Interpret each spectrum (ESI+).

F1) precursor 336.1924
69.0703 4 C5H9+
70.0655 6 C4H8N+
86.0966 100 C5H12N+
87.0999 6
120.0809 31
143.1181 4 C7H15N2O+
166.0865 21 C9H12NO2+
171.1131 12 C8H15N2O2+
177.1025 22 C10H13N2O+
223.1081 14 C11H15N2O3+
What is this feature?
Tentatively Ile-Gly-Phe, CCC(C)C(N)C(=O)NCC(=O)NC(Cc1ccccc1)C(=O)O or a related isomer (C17H25N3O4, [M+H]+). Class: Polypeptides. (p = 0.61). It comes off at 2.3 min.
Ranked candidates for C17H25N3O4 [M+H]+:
  Ile-Gly-Phe, CCC(C)C(N)C(=O)NCC(=O)NC(Cc1ccccc1)C(=O)O (61%)
  Leu-Gly-Phe, CC(C)CC(N)C(=O)NCC(=O)NC(Cc1ccccc1)C(=O)O (15%)
  other (24%)

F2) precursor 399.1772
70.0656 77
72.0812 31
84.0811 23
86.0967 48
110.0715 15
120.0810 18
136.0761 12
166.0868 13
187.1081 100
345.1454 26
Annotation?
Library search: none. Ranked ion formulas (unconfirmed): C18H27N2O8+ (score 0.20, explains 92%). Mass differences fit 3 H2O to 345.1454. Fragments with one fitting formula: 136.0761 C8H10NO+, 86.0967 C5H12N+, 84.0811 C5H10N+, 72.0812 C4H10N+, 70.0656 C4H8N+. It comes off at 1.4 min.

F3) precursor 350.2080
70.0655 16 C4H8N+
86.0967 100 C5H12N+
120.0810 83
157.1339 31 C8H17N2O+
166.0866 22 C9H12NO2+
185.1287 23 C9H17N2O2+
191.1181 46 C11H15N2O+
219.1132 12 C12H15N2O2+
237.1236 11 C12H17N2O3+
248.1396 25 C13H18N3O2+
What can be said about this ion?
Tentatively Ala-Phe-Ile, CCC(C)C(NC(=O)C(Cc1ccccc1)NC(=O)C(C)N)C(=O)O or a related isomer (C18H27N3O4, [M+H]+). (p = 0.51). It comes off at 2.4 min.
Ranked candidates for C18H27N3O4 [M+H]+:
  Ala-Phe-Leu, CC(C)CC(NC(=O)C(Cc1ccccc1)NC(=O)C(C)N)C(=O)O (16%)
  Ala-Phe-Ile, CCC(C)C(NC(=O)C(Cc1ccccc1)NC(=O)C(C)N)C(=O)O (12%)
  other (72%)

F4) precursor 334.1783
70.0656 79 C4H8N+
72.0812 40 C4H10N+
84.0811 40 C5H10N+
86.0967 100 C5H12N+
104.0530 29 C4H10NS+
110.0716 19 C5H8N3+
120.0810 29
136.0761 26 C8H10NO+
172.1158 32 C9H18NS+
217.1372 75 C10H21N2OS+
Annotation?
C14H28N3O4S+; most likely C14H27N3O4S as [M+H]+. No structure assigned. (p = 0.77). It comes off at 1.4 min.

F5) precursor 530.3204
70.0655 51 C4H8N+
72.0812 79 C4H10N+
84.0810 12 C5H10N+
86.0966 100 C5H12N+
120.0810 14
132.1020 13 C6H14NO2+
143.1181 15 C7H15N2O+
171.1131 19 C8H15N2O2+
201.1236 25 C9H17N2O3+
229.1188 23 C10H17N2O4+
Which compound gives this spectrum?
C24H44N5O8+; most likely C24H43N5O8 as [M+H]+. No structure assigned. Class: Carboxylic acids and derivatives. A better scan would help confirm this. (p = 0.87). It comes off at 2.4 min.

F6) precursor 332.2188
70.0656 10 C4H8N+
72.0812 19 C4H10N+
74.0604 8 C3H8NO+
86.0967 16 C5H12N+
101.0712 13 C4H9N2O+
120.0810 7
129.1024 8
173.1288 100 C8H17N2O2+
174.1324 9
201.1236 30 C9H17N2O3+
Identity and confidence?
C15H30N3O5+; most likely C15H29N3O5 as [M+H]+. No structure assigned. (p = 0.96). It comes off at 1.7 min.
Ranked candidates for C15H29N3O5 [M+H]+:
  Thr-Val-Leu, CC(C)CC(NC(=O)C(NC(=O)C(N)C(C)O)C(C)C)C(=O)O (20%)
  Thr-Val-Ile, CCC(C)C(NC(=O)C(NC(=O)C(N)C(C)O)C(C)C)C(=O)O (14%)
  other (66%)

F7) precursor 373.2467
70.0656 11 C4H8N+
72.0812 16 C4H10N+
84.0447 7 C4H6NO+
84.0811 7 C5H10N+
86.0967 100 C5H12N+
130.0501 17 C5H8NO3+
147.0767 38 C5H11N2O3+
199.1808 37 C11H23N2O+
226.0805 9
227.1759 13 C12H23N2O2+
Best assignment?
Tentatively Ile-Ile-Gln, CCC(C)C(N)C(=O)NC(C(=O)NC(CCC(N)=O)C(=O)O)C(C)CC or a related isomer (C17H32N4O5, [M+H]+). Class: Polypeptides. (p = 0.52). It comes off at 1.3 min.
Ranked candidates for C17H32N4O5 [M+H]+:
  Ile-Ile-Gln, CCC(C)C(N)C(=O)NC(C(=O)NC(CCC(N)=O)C(=O)O)C(C)CC (12%)
  Ile-Leu-Gln, CCC(C)C(N)C(=O)NC(CC(C)C)C(=O)NC(CCC(N)=O)C(=O)O (4%)
  Leu-Leu-Gln, CC(C)CC(N)C(=O)NC(CC(C)C)C(=O)NC(CCC(N)=O)C(=O)O (3%)
  other (81%)

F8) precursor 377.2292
70.0656 29 C4H8N+
86.0967 55 C5H12N+
96.0445 18 C5H6NO+
164.1073 52 C10H14NO+
166.1230 20 C10H16NO+
182.1178 15 C10H16NO2+
200.1281 63 C10H18NO3+
323.1968 100 C17H27N2O4+ (3 H2O lost)
324.2000 21
359.2184 12 C17H31N2O6+ (H2O lost)
What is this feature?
C17H33N2O7+; most likely C17H32N2O7 as [M+H]+. No structure assigned. Class: Carboxylic acids and derivatives. (p = 0.90). It comes off at 1.8 min.

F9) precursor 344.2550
72.0811 55 C4H10N+
86.0966 100 C5H12N+
87.0999 5
132.1021 4
185.1650 65 C10H21N2O+
186.1686 7
199.1806 12 C11H23N2O+
213.1600 30 C11H21N2O2+
227.1757 5 C12H23N2O2+
245.1861 9 C12H25N2O3+ (C5H9NO lost)
Annotation?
Tentatively Val-Leu-Ile, CCC(C)C(NC(=O)C(CC(C)C)NC(=O)C(N)C(C)C)C(=O)O or a related isomer (C17H33N3O4, [M+H]+). Class: Polypeptides. (p = 0.52). It comes off at 2.4 min.
Ranked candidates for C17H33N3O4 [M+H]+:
  Val-Ile-Ile, CCC(C)C(NC(=O)C(NC(=O)C(N)C(C)C)C(C)CC)C(=O)O (6%)
  Val-Ile-Leu, CCC(C)C(NC(=O)C(N)C(C)C)C(=O)NC(CC(C)C)C(=O)O (4%)
  Val-Leu-Ile, CCC(C)C(NC(=O)C(CC(C)C)NC(=O)C(N)C(C)C)C(=O)O (3%)
  other (87%)

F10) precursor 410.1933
70.0656 59 C4H8N+
72.0812 100 C4H10N+
84.0810 36 C5H10N+
86.0967 61 C5H12N+
118.0865 61 C5H12NO2+
120.0810 54
136.0760 87 C8H10NO+
213.1238 56 C10H17N2O3+
247.1080 41 C13H15N2O3+
265.1187 37 C13H17N2O4+
What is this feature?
Tentatively Glu-Tyr-Val, CC(C)C(NC(=O)C(Cc1ccc(O)cc1)NC(=O)C(N)CCC(=O)O)C(=O)O or a related isomer (C19H27N3O7, [M+H]+). (p = 0.51). It comes off at 1.6 min.
Ranked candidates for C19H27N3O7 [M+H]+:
  Glu-Tyr-Val, CC(C)C(NC(=O)C(Cc1ccc(O)cc1)NC(=O)C(N)CCC(=O)O)C(=O)O (10%)
  other (90%)

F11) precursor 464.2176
70.0656 100 C4H8N+
72.0812 35 C4H10N+
74.0604 22 C3H8NO+
84.0447 22 C4H6NO+
84.0811 31 C5H10N+
86.0967 58 C5H12N+
104.0531 33 C4H10NS+
120.0810 26
129.1026 26
245.1135 71 C10H17N2O5+
Which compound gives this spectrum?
Tentative composition C18H34N5O7S+. The call may need more than this one scan. (p = 0.56). It comes off at 1.5 min.

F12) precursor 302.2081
70.0656 5 C4H8N+
72.0812 7 C4H10N+
86.0967 91 C5H12N+
87.0999 5
110.0715 5 C5H8N3+
118.0865 4 C5H12NO2+
156.0772 6 C6H10N3O2+
157.1340 100 C8H17N2O+
158.1376 9
185.1288 26 C9H17N2O2+
Annotation?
Tentatively Ala-Ile-Val, CCC(C)C(NC(=O)C(C)N)C(=O)NC(C(=O)O)C(C)C or a related isomer (C14H27N3O4, [M+H]+). (p = 0.58). It comes off at 1.7 min.
Ranked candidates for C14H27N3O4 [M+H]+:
  Ala-Ile-Val, CCC(C)C(NC(=O)C(C)N)C(=O)NC(C(=O)O)C(C)C (58%)
  Ala-Leu-Val, CC(C)CC(NC(=O)C(C)N)C(=O)NC(C(=O)O)C(C)C (6%)
  other (36%)

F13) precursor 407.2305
70.0656 62 C4H8N+
72.0812 76 C4H10N+
84.0810 51 C5H10N+
86.0967 100 C5H12N+
110.0715 24 C5H8N3+
120.0810 31
129.1024 48
136.0760 24 C8H10NO+
323.1968 37 C17H27N2O4+ (C3H4N2O lost)
371.2182 17
What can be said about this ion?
Tentatively Leu-Gln-Phe, CC(C)CC(N)C(=O)NC(CCC(N)=O)C(=O)NC(Cc1ccccc1)C(=O)O or a related isomer (C20H30N4O5, [M+H]+). (p = 0.52). It comes off at 2.1 min.
Ranked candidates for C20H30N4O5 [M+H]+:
  Gln-Ile-Phe, CCC(C)C(NC(=O)C(N)CCC(N)=O)C(=O)NC(Cc1ccccc1)C(=O)O (8%)
  Leu-Gln-Phe, CC(C)CC(N)C(=O)NC(CCC(N)=O)C(=O)NC(Cc1ccccc1)C(=O)O (5%)
  Ile-Gln-Phe, CCC(C)C(N)C(=O)NC(CCC(N)=O)C(=O)NC(Cc1ccccc1)C(=O)O (4%)
  other (83%)

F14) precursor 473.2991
70.0655 23 C4H8N+
72.0812 24 C4H10N+
86.0966 100 C5H12N+
185.1650 10 C10H21N2O+
197.1285 7 C10H17N2O2+
215.1396 8 C10H19N2O3+
231.1711 7 C11H23N2O3+
242.1501 15 C11H20N3O3+
243.1337 16 C11H19N2O4+
247.1107 10
Identity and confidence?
Tentative composition C22H41N4O7+. (p = 0.76). It comes off at 2.5 min.

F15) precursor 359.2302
70.0655 6 C4H8N+
86.0966 100 C5H12N+
132.1020 10 C6H14NO2+
141.1023 10 C7H13N2O+
155.1180 14 C8H15N2O+
183.1130 23 C9H15N2O2+
200.1395 62 C9H18N3O2+
201.1236 56 C9H17N2O3+
228.1346 17 C10H18N3O3+
229.1183 12 C10H17N2O4+
What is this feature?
Tentatively Asn-Leu-Ile, CCC(C)C(NC(=O)C(CC(C)C)NC(=O)C(N)CC(N)=O)C(=O)O or a related isomer (C16H30N4O5, [M+H]+). Class: Polypeptides. (p = 0.52). It comes off at 2.2 min.

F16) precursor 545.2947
70.0655 71 C4H8N+
72.0811 36 C4H10N+
84.0810 12 C5H10N+
86.0966 100 C5H12N+
157.1339 28 C8H17N2O+
185.1286 20 C9H17N2O2+
187.1079 20 C8H15N2O3+
200.1401 12 C9H18N3O2+
201.1237 18 C9H17N2O3+
229.1550 49 C11H21N2O3+
Which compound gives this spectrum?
Tentative composition C23H41N6O9+. A better scan would help confirm this. (p = 0.73). It comes off at 2.2 min.

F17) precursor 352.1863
70.0656 18 C4H8N+
72.0812 15 C4H10N+
75.0557 11 C2H7N2O+
84.0811 13 C5H10N+
86.0967 100 C5H12N+
136.0760 25 C8H10NO+
143.1182 78 C7H15N2O+
165.0550 17 C9H9O3+
171.1132 19 C8H15N2O2+
182.0815 32 C9H12NO3+
Annotation?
Tentatively Gly-Ile-Tyr, CCC(C)C(NC(=O)CN)C(=O)NC(Cc1ccc(O)cc1)C(=O)O or a related isomer (C17H25N3O5, [M+H]+). (p = 0.51). It comes off at 1.8 min.
Ranked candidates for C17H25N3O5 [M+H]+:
  Gly-Leu-Tyr, CC(C)CC(NC(=O)CN)C(=O)NC(Cc1ccc(O)cc1)C(=O)O (7%)
  Gly-Ile-Tyr, CCC(C)C(NC(=O)CN)C(=O)NC(Cc1ccc(O)cc1)C(=O)O (6%)
  Ile-Gly-Tyr, CCC(C)C(N)C(=O)NCC(=O)NC(Cc1ccc(O)cc1)C(=O)O (6%)
  Leu-Gly-Tyr, CC(C)CC(N)C(=O)NCC(=O)NC(Cc1ccc(O)cc1)C(=O)O (5%)
  other (76%)

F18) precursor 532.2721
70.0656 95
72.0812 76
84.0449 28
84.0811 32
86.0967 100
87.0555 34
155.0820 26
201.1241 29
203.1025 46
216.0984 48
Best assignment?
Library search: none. No formula scored well. Fragments with one fitting formula: 87.0555 C3H7N2O+, 86.0967 C5H12N+, 84.0811 C5H10N+, 84.0449 C4H6NO+, 72.0812 C4H10N+, 70.0656 C4H8N+. It comes off at 1.3 min.

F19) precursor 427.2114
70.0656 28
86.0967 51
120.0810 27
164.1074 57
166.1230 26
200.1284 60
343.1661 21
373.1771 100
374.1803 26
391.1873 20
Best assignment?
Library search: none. No formula scored well. Fragments with one fitting formula: 164.1074 C10H14NO+, 86.0967 C5H12N+, 70.0656 C4H8N+. It comes off at 1.5 min.

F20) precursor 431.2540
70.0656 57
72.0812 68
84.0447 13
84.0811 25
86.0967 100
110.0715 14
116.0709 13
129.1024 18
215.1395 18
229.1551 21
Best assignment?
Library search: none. Ranked ion formulas (unconfirmed): C24H35N2O5+ (score 0.41, explains 96%). Fragments with one fitting formula: 116.0709 C5H10NO2+, 86.0967 C5H12N+, 84.0811 C5H10N+, 84.0447 C4H6NO+, 72.0812 C4H10N+, 70.0656 C4H8N+. It comes off at 1.6 min.

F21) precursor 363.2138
72.0812 30 C4H10N+
86.0967 9 C5H12N+
150.0917 49 C9H12NO+
152.1073 14 C9H14NO+
168.1023 11 C9H14NO2+
186.1128 45 C9H16NO3+
241.1550 9 C12H21N2O3+
309.1808 100 C16H25N2O4+ (3 H2O lost)
310.1840 20
345.2025 10 C16H29N2O6+ (H2O lost)
What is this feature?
C16H31N2O7+; most likely C16H30N2O7 as [M+H]+. No structure assigned. (p = 0.74). It comes off at 1.5 min.

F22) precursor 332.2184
72.0812 100 C4H10N+
74.0604 39 C3H8NO+
86.0967 53 C5H12N+
128.1072 39 C7H14NO+
132.1021 18 C6H14NO2+
173.1288 65 C8H17N2O2+
187.1444 16 C9H19N2O2+
201.1236 60 C9H17N2O3+
215.1396 13 C10H19N2O3+
233.1500 45 C10H21N2O4+ (C5H9NO lost)
Annotation?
C15H30N3O5+; most likely C15H29N3O5 as [M+H]+. No structure assigned. Class: Polypeptides. (p = 0.98). It comes off at 2.0 min.
Ranked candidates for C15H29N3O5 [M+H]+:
  Leu-Thr-Val, CC(C)CC(N)C(=O)NC(C(=O)NC(C(=O)O)C(C)C)C(C)O (7%)
  Val-Thr-Leu, CC(C)CC(NC(=O)C(NC(=O)C(N)C(C)C)C(C)O)C(=O)O (7%)
  other (86%)

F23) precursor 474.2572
70.0656 65 C4H8N+
72.0812 79 C4H10N+
84.0447 18 C4H6NO+
84.0811 23 C5H10N+
86.0967 100 C5H12N+
110.0716 17 C5H8N3+
136.0760 22 C8H10NO+
201.1237 21 C9H17N2O3+
229.1189 21 C10H17N2O4+
229.1548 21 C11H21N2O3+
Best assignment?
C20H36N5O8+; most likely C20H35N5O8 as [M+H]+. No structure assigned. A better scan would help confirm this. (p = 0.80). It comes off at 1.7 min.

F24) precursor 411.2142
70.0656 16 C4H8N+
86.0967 61 C5H12N+
96.0445 17 C5H6NO+
120.0810 41
164.1073 40 C10H14NO+
198.0916 22 C13H12NO+
200.1280 48 C10H18NO3+
234.1108 14
357.1817 100 C20H25N2O4+ (3 H2O lost)
358.1850 27
Which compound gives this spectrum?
C20H31N2O7+; most likely C20H30N2O7 as [M+H]+. No structure assigned. A better scan would help confirm this. (p = 0.73). It comes off at 2.1 min.

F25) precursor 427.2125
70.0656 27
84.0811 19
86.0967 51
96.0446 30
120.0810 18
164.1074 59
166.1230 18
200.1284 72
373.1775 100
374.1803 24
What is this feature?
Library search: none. No formula scored well. Fragments with one fitting formula: 166.1230 C10H16NO+, 164.1074 C10H14NO+, 86.0967 C5H12N+, 84.0811 C5H10N+, 70.0656 C4H8N+. It comes off at 1.3 min.

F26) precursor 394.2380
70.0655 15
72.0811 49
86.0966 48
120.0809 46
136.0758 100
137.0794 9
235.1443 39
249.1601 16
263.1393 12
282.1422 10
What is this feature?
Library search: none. No formula scored well. Fragments with one fitting formula: 86.0966 C5H12N+, 72.0811 C4H10N+, 70.0655 C4H8N+. It comes off at 2.3 min.

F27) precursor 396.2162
70.0656 22 C4H8N+
72.0812 16 C4H10N+
74.0605 12 C3H8NO+
84.0811 15 C5H10N+
86.0967 59 C5H12N+
101.0712 13 C4H9N2O+
120.0810 19
187.1445 100 C9H19N2O2+
215.1396 27 C10H19N2O3+
343.1662 12 C19H23N2O4+ (2 H2O + NH3 lost)
Identity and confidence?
C19H30N3O6+; most likely C19H29N3O6 as [M+H]+. No structure assigned. Class: Polypeptides. (p = 0.97). It comes off at 1.9 min.
Ranked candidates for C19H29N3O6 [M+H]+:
  Thr-Leu-Tyr, CC(C)CC(NC(=O)C(N)C(C)O)C(=O)NC(Cc1ccc(O)cc1)C(=O)O (27%)
  Thr-Ile-Tyr, CCC(C)C(NC(=O)C(N)C(C)O)C(=O)NC(Cc1ccc(O)cc1)C(=O)O (11%)
  other (62%)

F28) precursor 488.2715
70.0655 24 C4H8N+
72.0812 18 C4H10N+
86.0966 100 C5H12N+
132.1021 8 C6H14NO2+
143.1182 10 C7H15N2O+
173.0559 30 C6H9N2O4+
199.0716 8 C8H11N2O4+
244.0929 41 C9H14N3O5+
245.1861 11 C12H25N2O3+
357.1769 7 C15H25N4O6+
What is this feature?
Tentative composition C21H38N5O8+. (p = 0.61). It comes off at 2.3 min.

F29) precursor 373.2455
70.0655 14 C4H8N+
72.0812 16 C4H10N+
86.0967 100 C5H12N+
129.0660 17 C5H9N2O2+
132.1021 51 C6H14NO2+
143.1182 19 C7H15N2O+
196.1447 38 C10H18N3O+
197.1290 27 C10H17N2O2+
214.1553 18 C10H20N3O2+
355.2345 14 C17H31N4O4+ (H2O lost)
Identity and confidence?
Tentatively Gln-Leu-Ile, CCC(C)C(NC(=O)C(CC(C)C)NC(=O)C(N)CCC(N)=O)C(=O)O or a related isomer (C17H32N4O5, [M+H]+). (p = 0.52). It comes off at 2.0 min.
Ranked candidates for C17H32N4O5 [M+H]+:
  Gln-Ile-Leu, CCC(C)C(NC(=O)C(N)CCC(N)=O)C(=O)NC(CC(C)C)C(=O)O (8%)
  Gln-Leu-Ile, CCC(C)C(NC(=O)C(CC(C)C)NC(=O)C(N)CCC(N)=O)C(=O)O (5%)
  Gln-Leu-Leu, CC(C)CC(NC(=O)C(CC(C)C)NC(=O)C(N)CCC(N)=O)C(=O)O (5%)
  other (82%)

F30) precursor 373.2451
84.0446 10 C4H6NO+
86.0966 100 C5H12N+
132.1020 51 C6H14NO2+
196.1446 30 C10H18N3O+
197.1287 29 C10H17N2O2+
214.1552 12 C10H20N3O2+
215.1396 9 C10H19N2O3+
224.1396 10 C11H18N3O2+
242.1500 9 C11H20N3O3+
355.2344 12 C17H31N4O4+ (H2O lost)
What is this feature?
Tentatively Gln-Leu-Ile, CCC(C)C(NC(=O)C(CC(C)C)NC(=O)C(N)CCC(N)=O)C(=O)O or a related isomer (C17H32N4O5, [M+H]+). Class: Carboxylic acids and derivatives. (p = 0.51). It comes off at 2.2 min.

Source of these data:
Sample origin: Mus musculus
Acquired on: Q Exactive
Study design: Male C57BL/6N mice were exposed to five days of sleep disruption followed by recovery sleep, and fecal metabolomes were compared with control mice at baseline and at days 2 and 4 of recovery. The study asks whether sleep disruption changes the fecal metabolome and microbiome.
Material: feces
Strain: C57BL/6N
Method: C18 UHPLC, Q Exactive, positive mode
Dataset: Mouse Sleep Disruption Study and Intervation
